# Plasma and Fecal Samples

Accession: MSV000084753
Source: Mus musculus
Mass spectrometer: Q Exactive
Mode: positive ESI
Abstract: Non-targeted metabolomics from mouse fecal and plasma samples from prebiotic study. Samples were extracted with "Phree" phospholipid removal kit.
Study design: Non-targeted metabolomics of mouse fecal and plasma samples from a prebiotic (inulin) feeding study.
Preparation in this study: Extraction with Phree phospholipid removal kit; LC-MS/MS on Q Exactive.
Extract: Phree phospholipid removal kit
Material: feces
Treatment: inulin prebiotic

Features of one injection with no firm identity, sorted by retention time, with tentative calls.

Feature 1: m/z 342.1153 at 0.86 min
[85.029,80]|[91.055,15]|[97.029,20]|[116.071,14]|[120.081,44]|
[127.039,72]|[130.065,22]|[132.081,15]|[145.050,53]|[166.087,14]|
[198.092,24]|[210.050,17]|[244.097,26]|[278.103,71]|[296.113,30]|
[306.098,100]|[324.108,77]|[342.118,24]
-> Tentative composition C13H21NNaO8+. Another ion of the same compound would help confirm this. Estimated probability 0.67.

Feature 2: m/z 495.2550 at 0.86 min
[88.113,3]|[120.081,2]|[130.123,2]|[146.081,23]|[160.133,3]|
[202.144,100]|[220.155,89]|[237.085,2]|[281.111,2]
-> By mass alone: 146.081 C6H12NO3+. Candidate ion formulas, none certain: C21H39N2O11+, score 0.53.

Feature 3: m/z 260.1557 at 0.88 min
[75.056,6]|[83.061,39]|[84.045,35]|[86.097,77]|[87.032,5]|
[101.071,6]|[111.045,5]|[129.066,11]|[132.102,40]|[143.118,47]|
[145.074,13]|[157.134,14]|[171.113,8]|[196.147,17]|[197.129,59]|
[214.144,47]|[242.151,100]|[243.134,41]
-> By mass alone: 101.071 C4H9N2O+, 83.061 C4H7N2+, 75.056 C2H7N2O+.

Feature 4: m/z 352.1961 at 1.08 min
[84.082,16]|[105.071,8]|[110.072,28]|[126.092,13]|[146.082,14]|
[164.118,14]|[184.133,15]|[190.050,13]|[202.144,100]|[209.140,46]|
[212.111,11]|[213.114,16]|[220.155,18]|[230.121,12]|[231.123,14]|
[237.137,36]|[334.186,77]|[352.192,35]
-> Losses from the precursor: H2O to 334.186, C5H8O4 to 220.155. Likely formula C15H29NO8 ([M+H]+, ion C15H30NO8+). Estimated probability 0.90.

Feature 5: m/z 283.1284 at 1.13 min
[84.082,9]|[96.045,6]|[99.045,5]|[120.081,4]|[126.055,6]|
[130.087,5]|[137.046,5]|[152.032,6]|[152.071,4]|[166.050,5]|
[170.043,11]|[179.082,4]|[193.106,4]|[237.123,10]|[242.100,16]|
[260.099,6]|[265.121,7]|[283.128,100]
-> Losses from the precursor: CH2O2 to 237.123. Likely formula C11H20N2O5 ([M+Na]+, ion C11H20N2NaO5+). Another ion of the same compound would help confirm this. Estimated probability 0.79.

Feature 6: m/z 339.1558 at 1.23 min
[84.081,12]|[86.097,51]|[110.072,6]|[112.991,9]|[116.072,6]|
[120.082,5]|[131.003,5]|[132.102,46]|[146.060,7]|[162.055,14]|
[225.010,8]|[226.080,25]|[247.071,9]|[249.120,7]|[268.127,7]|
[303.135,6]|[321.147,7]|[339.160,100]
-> Losses from the precursor: 2 H2O to 303.135. By mass alone: 132.102 C6H14NO2+, 120.082 C8H10N+, 116.072 C5H10NO2+, 86.097 C5H12N+, 84.081 C5H10N+. Commonly read as 86.097 (leucine or isoleucine immonium), 84.081 (lysine or pipecolate immonium), though other structures fit.

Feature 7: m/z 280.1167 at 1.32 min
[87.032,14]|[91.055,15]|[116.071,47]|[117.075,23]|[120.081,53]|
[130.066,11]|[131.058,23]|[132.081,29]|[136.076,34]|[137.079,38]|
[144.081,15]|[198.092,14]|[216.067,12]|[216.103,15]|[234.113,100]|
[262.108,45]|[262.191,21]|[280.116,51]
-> By mass alone: 144.081 C10H10N+, 136.076 C8H10NO+, 132.081 C9H10N+, 130.066 C9H8N+, 120.081 C8H10N+, 116.071 C5H10NO2+, 91.055 C7H7+. Commonly read as 136.076 (tyrosine immonium), 120.081 (phenylalanine immonium), though other structures fit.

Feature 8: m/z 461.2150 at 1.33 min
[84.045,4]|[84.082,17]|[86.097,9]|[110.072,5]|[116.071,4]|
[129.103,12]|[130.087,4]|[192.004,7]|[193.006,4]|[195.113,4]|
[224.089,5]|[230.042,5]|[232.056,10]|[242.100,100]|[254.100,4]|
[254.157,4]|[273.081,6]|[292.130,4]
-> By mass alone: 129.103 C6H13N2O+, 86.097 C5H12N+, 84.082 C5H10N+. Commonly read as 84.082 (lysine or pipecolate immonium), though other structures fit.

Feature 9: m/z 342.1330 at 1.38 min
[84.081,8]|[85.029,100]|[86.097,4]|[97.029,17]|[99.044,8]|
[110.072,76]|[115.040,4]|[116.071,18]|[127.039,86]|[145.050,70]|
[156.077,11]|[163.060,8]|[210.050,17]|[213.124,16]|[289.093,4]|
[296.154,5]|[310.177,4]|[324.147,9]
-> By mass alone: 156.077 C6H10N3O2+, 127.039 C6H7O3+, 116.071 C5H10NO2+, 99.044 C5H7O2+, 97.029 C5H5O2+, 85.029 C4H5O2+, 84.081 C5H10N+.

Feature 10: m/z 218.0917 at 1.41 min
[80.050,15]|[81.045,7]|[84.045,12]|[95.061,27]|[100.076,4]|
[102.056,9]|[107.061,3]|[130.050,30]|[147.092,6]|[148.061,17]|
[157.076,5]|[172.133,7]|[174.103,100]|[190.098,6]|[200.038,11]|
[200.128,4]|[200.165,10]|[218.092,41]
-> Losses from the precursor: CO2 to 174.103. Likely formula C11H11N3O2 ([M+H]+, ion C11H12N3O2+). Estimated probability 0.90.

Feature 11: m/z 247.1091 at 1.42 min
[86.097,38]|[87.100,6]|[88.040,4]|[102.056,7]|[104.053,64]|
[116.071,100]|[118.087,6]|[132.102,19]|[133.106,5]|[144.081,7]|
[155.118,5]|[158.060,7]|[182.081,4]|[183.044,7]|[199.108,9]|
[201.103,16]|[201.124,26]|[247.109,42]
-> Losses from the precursor: CH2O2 to 201.103. Tentative composition C13H15N2O3+. A better scan would help confirm this.

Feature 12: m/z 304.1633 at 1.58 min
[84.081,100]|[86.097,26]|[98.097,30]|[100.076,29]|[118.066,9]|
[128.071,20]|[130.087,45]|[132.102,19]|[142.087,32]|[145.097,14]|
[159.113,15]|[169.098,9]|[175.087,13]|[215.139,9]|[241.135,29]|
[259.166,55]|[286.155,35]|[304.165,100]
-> By mass alone: 142.087 C7H12NO2+, 132.102 C6H14NO2+, 130.087 C6H12NO2+, 128.071 C6H10NO2+, 100.076 C5H10NO+, 98.097 C6H12N+, 86.097 C5H12N+, 84.081 C5H10N+. Commonly read as 86.097 (leucine or isoleucine immonium), 84.081 (lysine or pipecolate immonium), though other structures fit. Candidate ion formulas, none certain: C14H23N3NaO3+, score 0.11.

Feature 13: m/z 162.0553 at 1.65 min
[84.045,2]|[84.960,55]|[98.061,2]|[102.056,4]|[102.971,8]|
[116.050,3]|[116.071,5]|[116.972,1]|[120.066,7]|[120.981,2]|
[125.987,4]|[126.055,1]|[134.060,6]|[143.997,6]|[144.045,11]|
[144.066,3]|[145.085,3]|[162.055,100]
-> Losses from the precursor: H2O to 144.045, CO to 134.060. Likely formula C9H7NO2 ([M+H]+, ion C9H8NO2+).

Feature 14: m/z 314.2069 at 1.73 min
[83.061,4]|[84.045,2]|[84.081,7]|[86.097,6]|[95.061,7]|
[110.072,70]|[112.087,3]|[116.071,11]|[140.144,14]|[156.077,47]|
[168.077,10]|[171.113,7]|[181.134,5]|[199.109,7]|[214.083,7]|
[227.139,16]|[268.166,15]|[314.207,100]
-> Losses from the precursor: C2H6O to 268.166. Tentative composition C15H28N3O4+. This spectrum alone may not be enough to confirm it. Estimated probability 0.71.

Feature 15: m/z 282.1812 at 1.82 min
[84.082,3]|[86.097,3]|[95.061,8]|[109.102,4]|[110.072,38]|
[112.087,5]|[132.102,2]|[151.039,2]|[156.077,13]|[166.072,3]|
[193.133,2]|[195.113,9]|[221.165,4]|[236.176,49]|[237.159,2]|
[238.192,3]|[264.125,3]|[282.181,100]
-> Losses from the precursor: CH2O2 to 236.176. Likely 3-(1H-imidazol-5-yl)-2-(octanoylamino)propanoic acid, CCCCCCCC(=O)NC(Cc1cnc[nH]1)C(=O)O or a close isomer (C14H23N3O3, [M+H]+). Class: Carboxylic acids and derivatives. Estimated probability 0.77.
Possible structures for C14H23N3O3 [M+H]+ (probability): 3-(1H-imidazol-5-yl)-2-(octanoylamino)propanoic acid, CCCCCCCC(=O)NC(Cc1cnc[nH]1)C(=O)O: 21%; other: 79%
